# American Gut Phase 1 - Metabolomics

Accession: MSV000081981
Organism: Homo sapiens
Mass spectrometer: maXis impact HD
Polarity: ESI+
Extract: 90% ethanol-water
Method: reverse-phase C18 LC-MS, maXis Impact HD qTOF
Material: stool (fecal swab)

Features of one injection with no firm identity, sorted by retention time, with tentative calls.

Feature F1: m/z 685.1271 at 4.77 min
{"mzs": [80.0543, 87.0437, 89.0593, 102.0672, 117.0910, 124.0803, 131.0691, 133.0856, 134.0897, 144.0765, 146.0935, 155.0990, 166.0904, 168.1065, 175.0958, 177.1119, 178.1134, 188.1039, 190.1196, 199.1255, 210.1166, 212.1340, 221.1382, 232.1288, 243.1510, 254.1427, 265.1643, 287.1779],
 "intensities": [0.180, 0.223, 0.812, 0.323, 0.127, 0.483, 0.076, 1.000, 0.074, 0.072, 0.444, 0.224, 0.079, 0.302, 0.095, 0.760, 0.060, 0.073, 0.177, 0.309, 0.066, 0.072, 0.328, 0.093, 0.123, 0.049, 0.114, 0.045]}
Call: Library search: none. Formula: undetermined. Small ions: 117.0910 C6H13O2+, 89.0593 C4H9O2+, 87.0437 C4H7O2+. Often a marker: 89.0593 (polyethylene glycol unit); isomers are possible.

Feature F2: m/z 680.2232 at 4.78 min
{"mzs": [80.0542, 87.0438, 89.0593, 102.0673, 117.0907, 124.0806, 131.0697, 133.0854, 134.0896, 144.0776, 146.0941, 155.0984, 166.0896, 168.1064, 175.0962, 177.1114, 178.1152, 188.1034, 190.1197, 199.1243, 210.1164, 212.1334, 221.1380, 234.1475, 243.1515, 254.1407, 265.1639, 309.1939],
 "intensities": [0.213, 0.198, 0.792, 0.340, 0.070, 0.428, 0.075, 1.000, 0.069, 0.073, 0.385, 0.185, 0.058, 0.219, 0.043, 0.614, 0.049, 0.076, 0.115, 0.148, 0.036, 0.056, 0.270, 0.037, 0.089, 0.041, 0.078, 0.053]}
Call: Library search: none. Formula: undetermined. Small ions: 89.0593 C4H9O2+, 87.0438 C4H7O2+. Often a marker: 89.0593 (polyethylene glycol unit); isomers are possible.

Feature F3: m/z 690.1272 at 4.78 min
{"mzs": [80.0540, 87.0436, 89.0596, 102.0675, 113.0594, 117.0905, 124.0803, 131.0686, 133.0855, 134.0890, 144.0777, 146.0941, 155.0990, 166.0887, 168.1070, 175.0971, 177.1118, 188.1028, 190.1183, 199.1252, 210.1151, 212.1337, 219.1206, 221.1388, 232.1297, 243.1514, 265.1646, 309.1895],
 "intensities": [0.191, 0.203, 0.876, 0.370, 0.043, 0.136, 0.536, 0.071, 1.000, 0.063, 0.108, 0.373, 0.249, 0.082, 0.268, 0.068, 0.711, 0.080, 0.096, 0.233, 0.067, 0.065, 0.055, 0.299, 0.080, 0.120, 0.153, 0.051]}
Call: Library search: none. Formula: undetermined. Small ions: 89.0596 C4H9O2+, 87.0436 C4H7O2+. Often a marker: 89.0596 (polyethylene glycol unit); isomers are possible.

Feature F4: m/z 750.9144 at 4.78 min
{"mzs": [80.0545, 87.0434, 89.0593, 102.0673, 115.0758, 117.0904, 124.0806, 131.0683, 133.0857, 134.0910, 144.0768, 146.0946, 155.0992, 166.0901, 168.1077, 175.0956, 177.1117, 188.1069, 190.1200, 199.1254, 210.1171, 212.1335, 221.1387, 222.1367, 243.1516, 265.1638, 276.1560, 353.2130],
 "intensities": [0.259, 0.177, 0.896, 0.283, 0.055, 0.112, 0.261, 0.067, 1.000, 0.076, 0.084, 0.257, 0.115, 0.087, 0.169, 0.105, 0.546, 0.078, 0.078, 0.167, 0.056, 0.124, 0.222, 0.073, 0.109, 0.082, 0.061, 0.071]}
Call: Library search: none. Formula: undetermined. Small ions: 115.0758 C6H11O2+, 89.0593 C4H9O2+, 87.0434 C4H7O2+. Often a marker: 89.0593 (polyethylene glycol unit); isomers are possible.

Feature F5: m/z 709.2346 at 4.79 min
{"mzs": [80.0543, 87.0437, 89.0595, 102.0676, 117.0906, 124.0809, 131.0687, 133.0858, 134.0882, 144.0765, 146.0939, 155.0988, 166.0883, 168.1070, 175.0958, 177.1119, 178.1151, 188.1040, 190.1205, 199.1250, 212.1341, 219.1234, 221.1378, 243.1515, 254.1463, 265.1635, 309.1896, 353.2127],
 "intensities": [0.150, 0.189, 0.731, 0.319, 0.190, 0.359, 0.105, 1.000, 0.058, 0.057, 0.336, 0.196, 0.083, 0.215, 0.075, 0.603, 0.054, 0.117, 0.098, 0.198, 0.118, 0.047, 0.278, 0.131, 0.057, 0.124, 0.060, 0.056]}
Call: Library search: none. Formula: undetermined. Small ions: 89.0595 C4H9O2+, 87.0437 C4H7O2+. Often a marker: 89.0595 (polyethylene glycol unit); isomers are possible.

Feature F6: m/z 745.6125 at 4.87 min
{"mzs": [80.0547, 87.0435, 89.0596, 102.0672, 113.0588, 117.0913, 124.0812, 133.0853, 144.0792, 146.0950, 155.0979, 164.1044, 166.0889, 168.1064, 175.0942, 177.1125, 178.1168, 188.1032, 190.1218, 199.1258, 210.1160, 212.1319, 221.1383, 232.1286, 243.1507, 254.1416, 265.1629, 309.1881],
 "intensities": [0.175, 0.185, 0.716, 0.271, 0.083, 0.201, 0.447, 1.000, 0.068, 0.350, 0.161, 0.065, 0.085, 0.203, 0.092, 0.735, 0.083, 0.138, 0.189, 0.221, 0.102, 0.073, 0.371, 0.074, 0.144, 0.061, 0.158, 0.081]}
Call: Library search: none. Formula: undetermined. Small ions: 117.0913 C6H13O2+, 89.0596 C4H9O2+, 87.0435 C4H7O2+. Often a marker: 89.0596 (polyethylene glycol unit); isomers are possible.

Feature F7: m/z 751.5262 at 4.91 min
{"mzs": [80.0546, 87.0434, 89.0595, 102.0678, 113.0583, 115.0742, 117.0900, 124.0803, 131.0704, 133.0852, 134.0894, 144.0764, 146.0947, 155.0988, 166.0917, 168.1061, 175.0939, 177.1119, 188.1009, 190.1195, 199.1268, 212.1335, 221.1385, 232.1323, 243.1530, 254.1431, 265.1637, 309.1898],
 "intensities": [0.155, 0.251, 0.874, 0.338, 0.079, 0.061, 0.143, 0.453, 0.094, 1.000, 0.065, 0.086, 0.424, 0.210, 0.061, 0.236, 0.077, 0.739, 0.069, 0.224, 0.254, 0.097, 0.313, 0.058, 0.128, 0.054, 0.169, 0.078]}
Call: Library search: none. Formula: undetermined. Small ions: 131.0704 C6H11O3+, 89.0595 C4H9O2+, 87.0434 C4H7O2+. Often a marker: 89.0595 (polyethylene glycol unit); isomers are possible.

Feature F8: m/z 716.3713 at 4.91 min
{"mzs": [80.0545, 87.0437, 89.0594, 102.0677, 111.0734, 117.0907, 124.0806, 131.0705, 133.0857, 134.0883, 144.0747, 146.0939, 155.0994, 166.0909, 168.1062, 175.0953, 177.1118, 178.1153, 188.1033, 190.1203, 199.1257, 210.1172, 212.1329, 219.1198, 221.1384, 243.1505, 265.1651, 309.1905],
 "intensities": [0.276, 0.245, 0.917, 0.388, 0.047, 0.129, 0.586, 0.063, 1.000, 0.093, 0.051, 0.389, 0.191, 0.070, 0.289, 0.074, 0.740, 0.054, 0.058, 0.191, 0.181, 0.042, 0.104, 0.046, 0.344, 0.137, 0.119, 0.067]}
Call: Ion formula probably C31H58NO17+.
Annotated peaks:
87.0437 C4H7O2+
89.0594 C4H9O2+
117.0907 C6H13O2+
131.0705 C6H11O3+
175.0953 C8H15O4+
265.1651 C12H25O6+
309.1905 C14H29O7+
Structure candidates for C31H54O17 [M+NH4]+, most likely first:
O=C(O)c1cc(OCCOCCOCCOCCO)c(OCCOCCOCCOCCO)c(OCCOCCOCCOCCO)c1, p=11%
none of these, p=89%

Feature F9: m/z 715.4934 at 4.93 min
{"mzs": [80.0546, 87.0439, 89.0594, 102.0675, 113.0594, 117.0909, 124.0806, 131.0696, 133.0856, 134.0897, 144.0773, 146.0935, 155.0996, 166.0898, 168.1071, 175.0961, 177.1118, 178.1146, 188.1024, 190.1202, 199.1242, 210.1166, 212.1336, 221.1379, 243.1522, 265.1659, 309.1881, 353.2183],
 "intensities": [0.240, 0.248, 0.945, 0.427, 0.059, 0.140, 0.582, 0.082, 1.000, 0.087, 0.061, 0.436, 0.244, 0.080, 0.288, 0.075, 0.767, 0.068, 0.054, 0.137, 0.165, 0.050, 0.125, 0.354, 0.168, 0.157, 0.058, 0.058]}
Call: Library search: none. Formula: undetermined. Small ions: 89.0594 C4H9O2+, 87.0439 C4H7O2+. Often a marker: 89.0594 (polyethylene glycol unit); isomers are possible.

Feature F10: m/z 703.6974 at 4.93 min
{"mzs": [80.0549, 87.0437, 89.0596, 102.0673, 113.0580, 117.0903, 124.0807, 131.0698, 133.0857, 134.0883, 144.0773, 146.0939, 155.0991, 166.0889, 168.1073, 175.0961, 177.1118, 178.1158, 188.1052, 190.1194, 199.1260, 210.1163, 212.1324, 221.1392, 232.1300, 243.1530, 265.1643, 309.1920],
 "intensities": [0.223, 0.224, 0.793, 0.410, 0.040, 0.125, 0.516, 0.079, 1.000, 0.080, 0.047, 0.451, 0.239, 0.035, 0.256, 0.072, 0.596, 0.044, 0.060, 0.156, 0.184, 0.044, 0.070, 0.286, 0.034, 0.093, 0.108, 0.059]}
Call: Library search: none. Formula: undetermined. Small ions: 89.0596 C4H9O2+, 87.0437 C4H7O2+. Often a marker: 89.0596 (polyethylene glycol unit); isomers are possible.

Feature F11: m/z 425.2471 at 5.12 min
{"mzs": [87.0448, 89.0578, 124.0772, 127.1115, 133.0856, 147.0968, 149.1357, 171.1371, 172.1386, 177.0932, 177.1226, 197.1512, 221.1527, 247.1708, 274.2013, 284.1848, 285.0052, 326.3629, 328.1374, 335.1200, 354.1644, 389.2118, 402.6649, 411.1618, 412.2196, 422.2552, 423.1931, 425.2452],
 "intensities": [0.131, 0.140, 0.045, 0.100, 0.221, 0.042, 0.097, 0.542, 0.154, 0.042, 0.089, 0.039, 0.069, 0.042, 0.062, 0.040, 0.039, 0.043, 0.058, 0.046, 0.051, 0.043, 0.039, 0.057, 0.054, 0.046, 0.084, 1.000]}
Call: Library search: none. Formula: undetermined. Small ions: 87.0448 C4H7O2+.

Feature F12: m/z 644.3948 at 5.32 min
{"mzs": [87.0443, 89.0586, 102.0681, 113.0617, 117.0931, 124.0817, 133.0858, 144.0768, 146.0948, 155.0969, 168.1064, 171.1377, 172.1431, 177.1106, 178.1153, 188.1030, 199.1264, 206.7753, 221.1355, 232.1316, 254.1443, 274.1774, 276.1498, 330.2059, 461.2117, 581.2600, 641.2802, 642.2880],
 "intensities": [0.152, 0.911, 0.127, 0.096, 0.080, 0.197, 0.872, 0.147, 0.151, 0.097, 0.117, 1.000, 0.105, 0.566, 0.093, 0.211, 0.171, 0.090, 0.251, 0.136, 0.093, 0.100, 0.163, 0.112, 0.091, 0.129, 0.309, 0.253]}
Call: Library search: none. Formula: undetermined. Small ions: 89.0586 C4H9O2+, 87.0443 C4H7O2+. Often a marker: 89.0586 (polyethylene glycol unit); isomers are possible.

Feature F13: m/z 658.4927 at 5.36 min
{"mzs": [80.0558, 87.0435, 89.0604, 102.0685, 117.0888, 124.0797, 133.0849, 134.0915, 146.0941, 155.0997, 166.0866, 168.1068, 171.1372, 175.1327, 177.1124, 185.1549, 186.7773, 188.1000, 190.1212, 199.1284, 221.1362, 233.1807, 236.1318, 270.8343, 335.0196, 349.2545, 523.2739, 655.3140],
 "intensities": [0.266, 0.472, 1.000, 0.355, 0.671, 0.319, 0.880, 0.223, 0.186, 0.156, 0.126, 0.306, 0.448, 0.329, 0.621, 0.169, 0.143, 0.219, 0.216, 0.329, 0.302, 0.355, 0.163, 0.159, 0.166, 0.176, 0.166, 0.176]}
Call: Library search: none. Formula: undetermined. Small ions: 89.0604 C4H9O2+, 87.0435 C4H7O2+. Often a marker: 89.0604 (polyethylene glycol unit); isomers are possible.

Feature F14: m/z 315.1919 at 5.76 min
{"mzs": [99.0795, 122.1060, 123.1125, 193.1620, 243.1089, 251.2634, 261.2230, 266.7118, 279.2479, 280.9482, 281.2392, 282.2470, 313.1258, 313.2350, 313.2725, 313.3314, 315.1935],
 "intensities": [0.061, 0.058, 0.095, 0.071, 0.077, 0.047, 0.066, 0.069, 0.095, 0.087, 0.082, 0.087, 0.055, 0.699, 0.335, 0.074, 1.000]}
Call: Ion formula probably C18H28NaO3+. Another ion of the same compound would help confirm this.

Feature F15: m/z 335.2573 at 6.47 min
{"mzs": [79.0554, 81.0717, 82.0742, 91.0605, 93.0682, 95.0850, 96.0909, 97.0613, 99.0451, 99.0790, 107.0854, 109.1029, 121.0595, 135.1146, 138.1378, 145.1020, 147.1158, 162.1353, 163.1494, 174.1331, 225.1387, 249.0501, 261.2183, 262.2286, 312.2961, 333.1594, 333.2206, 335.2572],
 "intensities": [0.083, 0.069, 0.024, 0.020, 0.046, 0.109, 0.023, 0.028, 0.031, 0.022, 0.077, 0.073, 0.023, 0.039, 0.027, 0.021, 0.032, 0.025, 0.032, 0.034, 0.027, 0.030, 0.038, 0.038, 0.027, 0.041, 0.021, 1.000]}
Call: The ion is C21H35O3+.
